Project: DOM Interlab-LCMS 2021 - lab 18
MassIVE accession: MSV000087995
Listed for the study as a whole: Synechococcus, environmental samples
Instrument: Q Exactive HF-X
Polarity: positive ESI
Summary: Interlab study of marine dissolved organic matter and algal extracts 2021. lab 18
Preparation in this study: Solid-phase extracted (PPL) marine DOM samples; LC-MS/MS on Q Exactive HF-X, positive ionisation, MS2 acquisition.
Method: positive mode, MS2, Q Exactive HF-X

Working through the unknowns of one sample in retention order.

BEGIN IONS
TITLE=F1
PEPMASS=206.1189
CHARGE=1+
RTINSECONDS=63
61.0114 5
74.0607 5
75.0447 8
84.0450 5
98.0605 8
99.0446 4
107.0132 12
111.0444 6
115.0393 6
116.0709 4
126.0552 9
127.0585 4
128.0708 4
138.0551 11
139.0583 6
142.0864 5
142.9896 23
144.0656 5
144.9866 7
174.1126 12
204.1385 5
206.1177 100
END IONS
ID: Ion formula probably C12H16NO2+. This spectrum alone may not be enough to confirm it.

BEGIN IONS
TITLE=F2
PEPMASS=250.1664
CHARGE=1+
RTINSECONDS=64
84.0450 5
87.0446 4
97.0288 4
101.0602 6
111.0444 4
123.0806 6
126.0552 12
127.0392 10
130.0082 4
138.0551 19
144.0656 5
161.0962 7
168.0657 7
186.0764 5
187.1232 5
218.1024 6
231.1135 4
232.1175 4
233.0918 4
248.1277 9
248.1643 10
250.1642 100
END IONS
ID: Small ions: 101.0602 C5H9O2+, 87.0446 C4H7O2+.

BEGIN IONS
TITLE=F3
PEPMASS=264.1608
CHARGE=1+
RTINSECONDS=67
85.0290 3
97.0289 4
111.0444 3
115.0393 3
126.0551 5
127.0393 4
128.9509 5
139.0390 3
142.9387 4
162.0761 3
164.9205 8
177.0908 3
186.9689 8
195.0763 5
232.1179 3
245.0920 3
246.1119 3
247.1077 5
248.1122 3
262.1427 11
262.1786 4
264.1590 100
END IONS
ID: Ion formula probably C15H22NO3+. This spectrum alone may not be enough to confirm it.

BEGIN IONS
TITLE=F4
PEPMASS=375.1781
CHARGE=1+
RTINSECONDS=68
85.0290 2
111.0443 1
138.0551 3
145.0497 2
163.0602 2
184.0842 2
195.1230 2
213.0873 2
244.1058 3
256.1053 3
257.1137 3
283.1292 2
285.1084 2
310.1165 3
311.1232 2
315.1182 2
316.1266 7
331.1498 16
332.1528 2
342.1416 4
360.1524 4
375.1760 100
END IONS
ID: Ion C16H27N2O8+, likely [M+H]+ of C16H26N2O8; structure open.

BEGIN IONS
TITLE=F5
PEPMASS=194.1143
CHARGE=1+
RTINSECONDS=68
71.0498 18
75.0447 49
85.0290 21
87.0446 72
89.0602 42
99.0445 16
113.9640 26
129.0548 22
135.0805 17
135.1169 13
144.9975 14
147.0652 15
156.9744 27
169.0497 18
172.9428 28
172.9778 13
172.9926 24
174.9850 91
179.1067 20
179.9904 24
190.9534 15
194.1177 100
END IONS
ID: Small ions: 89.0602 C4H9O2+, 87.0446 C4H7O2+, 85.0290 C4H5O2+, 75.0447 C3H7O2+, 71.0498 C4H7O+. Often a marker: 89.0602 (polyethylene glycol unit); isomers are possible.

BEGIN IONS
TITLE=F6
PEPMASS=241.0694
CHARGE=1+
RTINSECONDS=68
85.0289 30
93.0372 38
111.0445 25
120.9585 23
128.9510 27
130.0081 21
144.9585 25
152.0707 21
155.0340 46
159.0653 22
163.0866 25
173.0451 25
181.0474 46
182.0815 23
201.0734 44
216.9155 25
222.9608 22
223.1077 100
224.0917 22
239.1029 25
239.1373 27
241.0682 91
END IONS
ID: Composition C9H14NaO6+; not identified further. A better scan would help confirm this.

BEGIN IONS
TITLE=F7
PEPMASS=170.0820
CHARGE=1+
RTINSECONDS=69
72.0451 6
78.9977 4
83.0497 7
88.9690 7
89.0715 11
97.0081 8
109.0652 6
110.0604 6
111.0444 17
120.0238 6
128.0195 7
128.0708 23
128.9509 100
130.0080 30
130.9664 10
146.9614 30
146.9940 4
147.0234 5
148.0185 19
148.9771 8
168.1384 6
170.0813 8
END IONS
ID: Composition C8H12NO3+; not identified further. This ion alone may not settle the call. Much of the strong signal is not assigned to this ion.

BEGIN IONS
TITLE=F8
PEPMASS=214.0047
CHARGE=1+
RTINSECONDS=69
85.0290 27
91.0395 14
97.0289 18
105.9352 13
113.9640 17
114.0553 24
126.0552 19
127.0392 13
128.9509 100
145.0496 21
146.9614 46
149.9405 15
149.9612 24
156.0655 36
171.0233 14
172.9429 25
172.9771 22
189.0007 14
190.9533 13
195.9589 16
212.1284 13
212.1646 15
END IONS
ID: Reads as inorganic or metal-containing ion. A better scan would help confirm this.

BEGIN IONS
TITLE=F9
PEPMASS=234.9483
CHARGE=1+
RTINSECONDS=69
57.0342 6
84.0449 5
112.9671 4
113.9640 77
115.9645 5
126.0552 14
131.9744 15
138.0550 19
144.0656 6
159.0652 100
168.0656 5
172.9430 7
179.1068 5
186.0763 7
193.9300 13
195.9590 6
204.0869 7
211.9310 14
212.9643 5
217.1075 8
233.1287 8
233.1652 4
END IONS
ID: Reads as iron adduct ion (FeC9H6NOCl+).

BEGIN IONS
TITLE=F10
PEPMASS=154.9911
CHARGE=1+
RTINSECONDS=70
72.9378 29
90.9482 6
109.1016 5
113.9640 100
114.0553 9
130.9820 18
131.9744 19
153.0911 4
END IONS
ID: Reads as inorganic or metal-containing ion.

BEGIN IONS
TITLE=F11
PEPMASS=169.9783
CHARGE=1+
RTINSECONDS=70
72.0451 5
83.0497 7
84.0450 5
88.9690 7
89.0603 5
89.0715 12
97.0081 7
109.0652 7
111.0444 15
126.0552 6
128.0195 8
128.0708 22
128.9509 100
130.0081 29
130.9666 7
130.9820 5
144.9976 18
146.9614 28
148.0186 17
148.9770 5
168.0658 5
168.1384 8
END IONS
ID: Reads as iron adduct ion (FeC4H6N2O2+).

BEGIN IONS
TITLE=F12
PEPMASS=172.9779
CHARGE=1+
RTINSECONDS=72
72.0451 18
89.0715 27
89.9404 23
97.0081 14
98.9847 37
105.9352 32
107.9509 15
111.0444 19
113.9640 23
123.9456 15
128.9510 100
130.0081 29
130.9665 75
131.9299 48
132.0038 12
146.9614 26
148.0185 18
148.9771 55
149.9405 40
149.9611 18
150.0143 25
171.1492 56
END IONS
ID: Reads as inorganic or metal-containing ion.

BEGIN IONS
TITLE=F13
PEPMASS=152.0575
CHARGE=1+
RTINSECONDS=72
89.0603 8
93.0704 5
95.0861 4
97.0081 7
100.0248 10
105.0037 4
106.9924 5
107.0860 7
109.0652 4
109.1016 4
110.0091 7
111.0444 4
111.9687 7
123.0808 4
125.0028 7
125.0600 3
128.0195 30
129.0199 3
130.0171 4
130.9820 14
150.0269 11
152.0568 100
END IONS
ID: Ion formula probably C5H6N5O+.

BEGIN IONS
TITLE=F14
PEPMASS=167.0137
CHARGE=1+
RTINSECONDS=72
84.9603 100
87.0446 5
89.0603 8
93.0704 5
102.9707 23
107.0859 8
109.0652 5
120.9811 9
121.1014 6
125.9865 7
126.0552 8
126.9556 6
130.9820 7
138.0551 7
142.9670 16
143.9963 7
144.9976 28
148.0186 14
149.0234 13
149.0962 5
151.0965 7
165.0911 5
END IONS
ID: Reads as inorganic or metal-containing ion. A better scan would help confirm this.

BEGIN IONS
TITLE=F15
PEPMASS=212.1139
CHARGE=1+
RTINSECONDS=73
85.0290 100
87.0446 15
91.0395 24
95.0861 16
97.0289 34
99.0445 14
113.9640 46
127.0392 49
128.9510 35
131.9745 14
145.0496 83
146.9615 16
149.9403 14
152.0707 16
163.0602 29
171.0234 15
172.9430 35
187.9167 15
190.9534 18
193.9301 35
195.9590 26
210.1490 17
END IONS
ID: [M+NH4]+ of C7H14O6; a weak lead is Methyl beta-galactoside, COC1OC(CO)C(O)C(O)C1O or something close to it. Class: Organooxygen compounds.
Structure candidates for C7H14O6 [M+NH4]+, most likely first: Methyl beta-galactoside, COC1OC(CO)C(O)C(O)C1O, p=0.11; something else, p=0.89

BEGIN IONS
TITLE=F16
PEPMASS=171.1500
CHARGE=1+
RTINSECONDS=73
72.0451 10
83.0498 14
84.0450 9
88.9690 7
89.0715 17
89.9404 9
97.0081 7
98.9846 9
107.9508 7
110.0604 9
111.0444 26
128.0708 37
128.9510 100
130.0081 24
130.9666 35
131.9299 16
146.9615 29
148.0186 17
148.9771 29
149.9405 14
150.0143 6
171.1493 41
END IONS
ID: Ion formula probably C9H19N2O+. A better scan would help confirm this. Much of the strong signal is not assigned to this ion.

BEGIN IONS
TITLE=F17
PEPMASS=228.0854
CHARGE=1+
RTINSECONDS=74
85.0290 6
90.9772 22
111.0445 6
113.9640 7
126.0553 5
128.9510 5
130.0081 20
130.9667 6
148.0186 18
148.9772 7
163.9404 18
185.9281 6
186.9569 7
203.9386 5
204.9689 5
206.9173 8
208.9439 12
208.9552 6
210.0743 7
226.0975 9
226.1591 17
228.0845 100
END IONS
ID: Ion formula probably C8H15NNaO5+. This ion alone may not settle the call.

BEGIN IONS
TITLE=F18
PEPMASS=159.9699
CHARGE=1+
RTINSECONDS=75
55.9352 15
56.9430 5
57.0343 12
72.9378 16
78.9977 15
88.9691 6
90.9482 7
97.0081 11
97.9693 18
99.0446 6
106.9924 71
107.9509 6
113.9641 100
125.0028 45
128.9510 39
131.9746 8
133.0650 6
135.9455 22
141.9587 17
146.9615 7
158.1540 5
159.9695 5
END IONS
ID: Reads as inorganic or metal-containing ion.

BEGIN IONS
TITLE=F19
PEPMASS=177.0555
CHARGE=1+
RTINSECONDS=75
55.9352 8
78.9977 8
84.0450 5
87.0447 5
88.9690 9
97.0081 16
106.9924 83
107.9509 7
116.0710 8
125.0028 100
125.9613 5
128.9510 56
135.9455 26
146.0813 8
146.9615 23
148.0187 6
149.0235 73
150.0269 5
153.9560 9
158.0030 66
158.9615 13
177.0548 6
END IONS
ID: Ion formula probably C10H9O3+. Possibly formed in the source. Much of the strong signal is not assigned to this ion.

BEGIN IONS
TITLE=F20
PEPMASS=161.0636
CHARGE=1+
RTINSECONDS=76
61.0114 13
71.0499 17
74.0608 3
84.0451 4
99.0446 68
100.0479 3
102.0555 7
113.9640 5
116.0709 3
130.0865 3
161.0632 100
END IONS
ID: Ion formula probably C7H13O2S+.

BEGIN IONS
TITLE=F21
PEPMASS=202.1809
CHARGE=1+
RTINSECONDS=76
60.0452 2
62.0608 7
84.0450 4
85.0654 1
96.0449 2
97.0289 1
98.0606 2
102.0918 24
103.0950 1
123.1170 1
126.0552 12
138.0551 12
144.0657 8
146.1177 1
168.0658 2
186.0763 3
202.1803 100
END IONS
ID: [M+H]+ of C11H23NO2; a weak lead is 4-Hydroxy-1-(2-hydroxyethyl)-2,2,6,6-tetramethylpiperidine, CC1(C)CC(O)CC(C)(C)N1CCO or something close to it.
Structure candidates for C11H23NO2 [M+H]+, most likely first: 4-Hydroxy-1-(2-hydroxyethyl)-2,2,6,6-tetramethylpiperidine, CC1(C)CC(O)CC(C)(C)N1CCO, p=0.30; 1-(2-hydroxyethyl)-2,2,5,5-tetramethylpiperidin-4-ol, CC1(C)CN(CCO)C(C)(C)CC1O, p=0.05; 1-hydroxy-2,2,6-trimethyl-6-propylpiperidin-4-ol, CCCC1(C)CC(O)CC(C)(C)N1O, p=0.04; something else, p=0.61

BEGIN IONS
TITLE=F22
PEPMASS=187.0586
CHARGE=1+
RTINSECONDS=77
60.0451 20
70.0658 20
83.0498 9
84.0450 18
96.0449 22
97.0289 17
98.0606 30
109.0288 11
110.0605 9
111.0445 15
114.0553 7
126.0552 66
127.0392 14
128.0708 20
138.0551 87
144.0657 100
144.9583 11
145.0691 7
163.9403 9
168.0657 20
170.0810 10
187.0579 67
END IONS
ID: Small ions: 111.0445 C6H7O2+, 110.0605 C6H8NO+, 109.0288 C6H5O2+, 96.0449 C5H6NO+, 84.0450 C4H6NO+. Often a marker: 84.0450 (glutamate or glutamine fragment); isomers are possible.
